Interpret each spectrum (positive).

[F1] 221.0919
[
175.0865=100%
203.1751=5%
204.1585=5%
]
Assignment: Tentative composition C11H13N2O3+. (p = 0.70). Retention 12.2 min. Collision energy 35.

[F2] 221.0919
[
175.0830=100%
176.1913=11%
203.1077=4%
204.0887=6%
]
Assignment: Tentative composition C11H13N2O3+. This scan alone may not settle the call. Retention 12.2 min. Collision energy 35.

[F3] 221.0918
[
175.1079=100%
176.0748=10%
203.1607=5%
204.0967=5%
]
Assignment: Tentative composition C11H13N2O3+. This scan alone may not settle the call. Some main peaks are unassigned, so the spectrum may be mixed. Retention 12.3 min. Collision energy 35.

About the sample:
Listed for the study as a whole: Physcomitrium patens, blank sample
MS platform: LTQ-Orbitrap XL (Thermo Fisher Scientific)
Sample: strain: Gransden; tissue: gametophore; organism: Physcomitrium patens; treatment: 34S treatment
Project: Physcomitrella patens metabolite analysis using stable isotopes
